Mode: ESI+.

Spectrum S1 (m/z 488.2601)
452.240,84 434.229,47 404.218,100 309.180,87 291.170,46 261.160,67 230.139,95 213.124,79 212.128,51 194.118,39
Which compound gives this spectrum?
C22H38N3O9+; most likely C22H37N3O9 as [M+H]+. No structure assigned. Estimated probability 0.85. Retention 40 s.
Possible structures for C22H37N3O9 [M+H]+ (probability): CC(C)CC(NCC(=O)C(O)C(O)C(O)CO)C(=O)N1CCCC1C(=O)N1CCCC1C(=O)O (in silico), p=9% | CCC(C)C(NCC(=O)C(O)C(O)C(O)CO)C(=O)N1CCCC1C(=O)N1CCCC1C(=O)O (in silico), p=5% | not listed, p=86%
Peak formulas, by exact mass: 194.118 = C11H16NO2+ | 212.128 = C11H18NO3+ | 213.124 = C10H17N2O3+ | 230.139 = C11H20NO4+ | 261.160 = C15H21N2O2+ | 291.170 = C16H23N2O3+ loss of C6H15NO6 | 309.180 = C16H25N2O4+ loss of C6H13NO5 | 404.218 = C21H30N3O5+ loss of CH8O4 | 434.229 = C22H32N3O6+ loss of 3 H2O | 452.240 = C22H34N3O7+ loss of 2 H2O

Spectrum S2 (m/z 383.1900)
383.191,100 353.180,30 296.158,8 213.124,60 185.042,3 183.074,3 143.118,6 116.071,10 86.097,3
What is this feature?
C15H28N4NaO6+; most likely C15H28N4O6 as [M+Na]+. No structure assigned. This ion alone may not settle the call. Estimated probability 0.81. Retention 86 s.
Peak formulas, by exact mass: 86.097 = C5H12N+ | 116.071 = C5H10NO2+ | 143.118 = C7H15N2O+ | 183.074 = C6H12N2NaO3+ | 185.042 = C6H10NaO5+ loss of C9H18N4O | 213.124 = C10H17N2O3+ loss of C5H11N2NaO3 | 296.158 = C12H23N3NaO4+ loss of C3H5NO2 | 353.180 = C14H26N4NaO5+ loss of CH2O | 383.191 = precursor

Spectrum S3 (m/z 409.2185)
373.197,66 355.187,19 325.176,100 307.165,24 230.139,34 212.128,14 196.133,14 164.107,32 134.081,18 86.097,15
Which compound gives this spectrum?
Ion formula probably C17H33N2O9+. This ion alone may not settle the call. Estimated probability 0.86. Retention 79 s.
Peak formulas, by exact mass: 86.097 = C5H12N+ | 134.081 = C5H12NO3+ | 164.107 = C10H14NO+ | 196.133 = C11H18NO2+ | 212.128 = C11H18NO3+ loss of C6H15NO6 | 230.139 = C11H20NO4+ loss of C6H13NO5 | 307.165 = C16H23N2O4+ loss of CH10O5 | 325.176 = C16H25N2O5+ loss of CH8O4 | 355.187 = C17H27N2O6+ loss of 3 H2O | 373.197 = C17H29N2O7+ loss of 2 H2O

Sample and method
Source: Zea mays
Mass spectrometer: Q-Exactive
Preparation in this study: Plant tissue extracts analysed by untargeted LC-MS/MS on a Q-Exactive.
Material: seed
Time: time point T4
Treatment: uninoculated control
Data set: Corn Time Laps II
Keywords: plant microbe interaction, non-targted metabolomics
